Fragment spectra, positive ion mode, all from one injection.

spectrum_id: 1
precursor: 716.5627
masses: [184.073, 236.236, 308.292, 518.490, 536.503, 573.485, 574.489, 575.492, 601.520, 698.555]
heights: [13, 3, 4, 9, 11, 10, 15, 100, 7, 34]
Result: Composition C40H78NO9+; not identified further. This scan alone may not settle the call. Retention 6.1 min.

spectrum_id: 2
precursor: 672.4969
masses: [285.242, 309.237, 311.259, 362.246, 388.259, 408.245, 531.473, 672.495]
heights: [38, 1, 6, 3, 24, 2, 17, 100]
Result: A weak lead: PE O-32:3, C37H70NO7P, [M+H]+. (p = 0.66). Retention 6.1 min.
Assigned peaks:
- 672.495 C37H71NO7P+ (precursor)
- 388.259 C20H39NO4P+
- 311.259 C19H35O3+
- 285.242 C17H33O3+

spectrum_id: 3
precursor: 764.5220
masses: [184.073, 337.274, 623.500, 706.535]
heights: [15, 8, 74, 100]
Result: Composition C43H75NO8P+; not identified further. Retention 6.1 min.

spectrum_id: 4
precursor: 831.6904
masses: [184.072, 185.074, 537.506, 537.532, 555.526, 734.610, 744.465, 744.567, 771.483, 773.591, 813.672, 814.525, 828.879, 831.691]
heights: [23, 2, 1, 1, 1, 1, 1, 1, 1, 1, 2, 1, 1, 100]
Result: A weak lead: SM 42:1;O3, C47H95N2O7P, [M+H]+. (p = 0.60). Retention 6.1 min.
Assigned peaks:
- 831.691 C47H96N2O7P+ (precursor)
- 184.072 C5H15NO4P+

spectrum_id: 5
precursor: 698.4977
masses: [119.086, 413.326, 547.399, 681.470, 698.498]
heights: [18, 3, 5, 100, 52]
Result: Best ion formula, uncertain: C42H68NO7+. (p = 0.58). Retention 6.2 min.
Assigned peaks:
- 698.498 C42H68NO7+ (precursor)
- 681.470 C42H65O7+ (loss of NH3)
- 547.399 C33H55O6+ (loss of C9H13NO)
- 119.086 C9H11+
Possible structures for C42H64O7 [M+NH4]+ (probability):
- CCCCCCCCCCCCCCCCCC(=O)OCC(O)C1OC(c2ccc(C)c(C)c2)OC2COC(c3ccc(C)c(C)c3)OC21 (0.14)
- none of these (0.86)

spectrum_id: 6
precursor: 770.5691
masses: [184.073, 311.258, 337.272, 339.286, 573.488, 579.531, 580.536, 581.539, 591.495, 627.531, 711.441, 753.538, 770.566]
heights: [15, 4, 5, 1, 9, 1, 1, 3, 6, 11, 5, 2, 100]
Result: Best ion formula, uncertain: C43H81NO8P+. This scan alone may not settle the call. (p = 0.81). Retention 6.3 min.
Assigned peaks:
- 770.566 C43H81NO8P+ (precursor)
- 753.538 C43H78O8P+ (loss of NH3)
- 627.531 C41H71O4+ (loss of C2H10NO4P)
- 591.495 C37H67O5+ (loss of C6H14NO3P)
- 579.531 C37H71O4+ (loss of C6H10NO4P)
- 573.488 C37H65O4+ (loss of C6H16NO4P)
- 337.272 C21H37O3+
- 311.258 C19H35O3+
- 184.073 C5H15NO4P+

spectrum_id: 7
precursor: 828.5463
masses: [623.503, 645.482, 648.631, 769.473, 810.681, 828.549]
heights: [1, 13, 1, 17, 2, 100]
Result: Composition C46H80NNaO8P+; not identified further. This ion alone may not settle the call. Retention 6.3 min.

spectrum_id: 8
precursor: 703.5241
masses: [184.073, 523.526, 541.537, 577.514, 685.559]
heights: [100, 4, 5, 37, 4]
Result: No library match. Formula candidates: C39H76O8P+ (92% of fragment height). Top candidate: [M+H]+ of C39H75O8P. Retention 6.3 min.

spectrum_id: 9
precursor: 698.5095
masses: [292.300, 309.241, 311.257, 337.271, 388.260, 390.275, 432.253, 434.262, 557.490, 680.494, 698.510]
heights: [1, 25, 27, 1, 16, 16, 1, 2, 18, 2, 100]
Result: A weak lead: PE O-34:4, C39H72NO7P, [M+H]+. (p = 0.51). Retention 6.3 min.
Assigned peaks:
- 698.510 C39H73NO7P+ (precursor)
- 557.490 C37H65O3+ (loss of C2H8NO4P)
- 432.253 C21H39NO6P+
- 390.275 C20H41NO4P+
- 388.260 C20H39NO4P+
- 311.257 C19H35O3+
- 309.241 C19H33O3+

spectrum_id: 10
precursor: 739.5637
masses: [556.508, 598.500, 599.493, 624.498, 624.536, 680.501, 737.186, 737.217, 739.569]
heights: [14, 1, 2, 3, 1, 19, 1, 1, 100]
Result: C40H81N2NaO6P+; most likely C40H81N2O6P as [M+Na]+. No structure assigned. Class: Sphingolipids. (p = 0.87). Retention 6.3 min.
Assigned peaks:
- 739.569 C40H81N2NaO6P+ (precursor)
- 680.501 C37H72NNaO6P+ (loss of C3H9N)

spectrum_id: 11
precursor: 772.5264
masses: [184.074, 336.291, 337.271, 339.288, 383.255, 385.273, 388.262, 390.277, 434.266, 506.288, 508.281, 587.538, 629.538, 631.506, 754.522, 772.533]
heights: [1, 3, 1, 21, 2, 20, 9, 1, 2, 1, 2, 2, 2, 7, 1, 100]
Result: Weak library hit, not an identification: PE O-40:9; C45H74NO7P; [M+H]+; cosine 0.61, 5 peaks. Formula: undetermined. Retention 6.4 min.

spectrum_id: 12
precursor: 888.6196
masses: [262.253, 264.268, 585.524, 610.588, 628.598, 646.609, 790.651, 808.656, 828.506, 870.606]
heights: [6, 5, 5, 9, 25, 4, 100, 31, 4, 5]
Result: Composition C48H90NO11S+; not identified further. Retention 6.4 min.

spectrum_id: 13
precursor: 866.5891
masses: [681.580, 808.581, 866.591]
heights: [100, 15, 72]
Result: Composition C48H85NO10P+; not identified further. Retention 6.4 min.

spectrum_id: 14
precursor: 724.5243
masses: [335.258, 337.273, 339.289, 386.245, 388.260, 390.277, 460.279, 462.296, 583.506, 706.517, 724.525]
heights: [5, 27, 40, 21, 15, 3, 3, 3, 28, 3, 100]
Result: A weak lead: PE O-36:5, C41H74NO7P, [M+H]+. (p = 0.64). Retention 6.5 min.
Assigned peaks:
- 724.525 C41H75NO7P+ (precursor)
- 706.517 C41H73NO6P+ (loss of H2O)
- 583.506 C39H67O3+ (loss of C2H8NO4P)
- 462.296 C23H45NO6P+
- 460.279 C23H43NO6P+
- 388.260 C20H39NO4P+
- 386.245 C20H37NO4P+
- 339.289 C21H39O3+
- 337.273 C21H37O3+
- 335.258 C21H35O3+

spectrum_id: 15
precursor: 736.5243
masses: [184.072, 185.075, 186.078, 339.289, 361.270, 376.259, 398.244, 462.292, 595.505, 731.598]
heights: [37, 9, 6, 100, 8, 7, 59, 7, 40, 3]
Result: Best ion formula, uncertain: C42H75NO7P+. Class: Glycerophospholipids. (p = 0.78). Retention 6.6 min.
Assigned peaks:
- 398.244 C21H37NO4P+
- 376.259 C19H39NO4P+
- 339.289 C21H39O3+
- 184.072 C5H15NO4P+

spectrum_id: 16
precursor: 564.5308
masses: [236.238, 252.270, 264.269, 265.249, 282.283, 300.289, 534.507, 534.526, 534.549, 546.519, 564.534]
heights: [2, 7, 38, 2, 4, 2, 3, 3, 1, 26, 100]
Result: A weak lead: Cer 36:2;O2, C36H69NO3, [M+H]+. (p = 0.55). Retention 6.6 min.
Assigned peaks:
- 564.534 C36H70NO3+ (precursor)
- 534.526 C35H68NO2+ (loss of CH2O)
- 300.289 C18H38NO2+
- 264.269 C18H34N+
- 252.270 C17H34N+
- 236.238 C16H30N+

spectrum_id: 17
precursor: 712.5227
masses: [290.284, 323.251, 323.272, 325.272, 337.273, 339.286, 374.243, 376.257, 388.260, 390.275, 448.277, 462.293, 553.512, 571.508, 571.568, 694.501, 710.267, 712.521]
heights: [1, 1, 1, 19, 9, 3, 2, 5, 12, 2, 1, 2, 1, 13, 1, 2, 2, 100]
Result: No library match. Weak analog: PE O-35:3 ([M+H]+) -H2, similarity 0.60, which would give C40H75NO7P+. Formula candidates: C38H76NNaO7P+ (90% of fragment height). Precursor loses C2H8NO4P to 571.508. Retention 6.6 min.

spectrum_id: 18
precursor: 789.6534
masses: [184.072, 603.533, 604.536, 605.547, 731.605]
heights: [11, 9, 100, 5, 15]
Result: Best ion formula, uncertain: C45H91NO7P+. The selected precursor is its M+1 isotope peak. Retention 6.7 min.

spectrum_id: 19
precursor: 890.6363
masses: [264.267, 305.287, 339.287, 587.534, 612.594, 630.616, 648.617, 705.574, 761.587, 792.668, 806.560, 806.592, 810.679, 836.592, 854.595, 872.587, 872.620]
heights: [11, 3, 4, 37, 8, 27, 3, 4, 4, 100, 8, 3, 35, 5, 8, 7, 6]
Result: Composition C48H92NO11S+; not identified further. Retention 6.8 min.

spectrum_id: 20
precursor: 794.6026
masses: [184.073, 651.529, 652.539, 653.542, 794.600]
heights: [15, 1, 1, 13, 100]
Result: Probably PC O-38:5, C46H84NO7P, as [M+H]+. (p = 0.83). Retention 6.8 min.
Assigned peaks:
- 794.600 C46H85NO7P+ (precursor)
- 184.073 C5H15NO4P+

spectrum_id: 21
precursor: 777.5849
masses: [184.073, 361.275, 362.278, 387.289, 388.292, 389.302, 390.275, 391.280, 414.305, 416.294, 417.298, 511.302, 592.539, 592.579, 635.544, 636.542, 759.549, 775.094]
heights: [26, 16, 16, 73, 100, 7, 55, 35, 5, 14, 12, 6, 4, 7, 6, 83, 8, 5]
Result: Best ion formula, uncertain: C44H82NaO9+. This ion alone may not settle the call. (p = 0.89). Retention 7.0 min.
Assigned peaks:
- 635.544 C36H75O8+ (loss of C8H7NaO)
- 416.294 C26H40O4+•
- 391.280 C22H40NaO4+
- 389.302 C23H42NaO3+
- 361.275 C23H37O3+
- 184.073 C9H12O4+•

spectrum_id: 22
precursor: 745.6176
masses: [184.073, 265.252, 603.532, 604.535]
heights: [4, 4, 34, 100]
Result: A weak lead: PE-Cer 40:1;O2, C42H85N2O6P, [M+H]+. (p = 0.57). Retention 7.0 min.
Assigned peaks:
- 184.073 C5H15NO4P+

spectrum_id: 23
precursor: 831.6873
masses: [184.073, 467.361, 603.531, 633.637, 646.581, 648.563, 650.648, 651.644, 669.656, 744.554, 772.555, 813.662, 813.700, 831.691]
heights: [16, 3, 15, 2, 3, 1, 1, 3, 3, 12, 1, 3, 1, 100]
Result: Best ion formula, uncertain: C47H96N2O7P+. (p = 0.63). Retention 7.0 min.
Assigned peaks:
- 831.691 C47H96N2O7P+ (precursor)
- 669.656 C46H85O2+ (loss of CH11N2O5P)
- 651.644 C46H83O+ (loss of CH13N2O6P)
- 633.637 C46H81+ (loss of CH15N2O7P)
- 467.361 C23H52N2O5P+
- 184.073 C5H15NO4P+

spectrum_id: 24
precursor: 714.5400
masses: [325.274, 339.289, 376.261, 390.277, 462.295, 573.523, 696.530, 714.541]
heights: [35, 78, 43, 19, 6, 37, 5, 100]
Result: Best ion formula, uncertain: C40H77NO7P+. Retention 7.1 min.
Assigned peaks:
- 714.541 C40H77NO7P+ (precursor)
- 696.530 C40H75NO6P+ (loss of H2O)
- 573.523 C38H69O3+ (loss of C2H8NO4P)
- 462.295 C23H45NO6P+
- 339.289 C21H39O3+
- 325.274 C20H37O3+

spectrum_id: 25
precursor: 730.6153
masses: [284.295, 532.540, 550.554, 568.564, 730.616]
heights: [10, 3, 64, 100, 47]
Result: Probably HexCer 36:0;O2, C42H83NO8, as [M+H]+. (p = 0.81). Retention 7.1 min.
Assigned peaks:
- 730.616 C42H84NO8+ (precursor)
- 568.564 C36H74NO3+ (loss of C6H10O5)
- 550.554 C36H72NO2+ (loss of C6H12O6)
- 284.295 C18H38NO+

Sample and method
Organism: Mus musculus
Treatment: high-fat diet plus streptozotocin
Material: sciatic nerve
Time: 16 weeks of age
Strain: C57BL/6
Project: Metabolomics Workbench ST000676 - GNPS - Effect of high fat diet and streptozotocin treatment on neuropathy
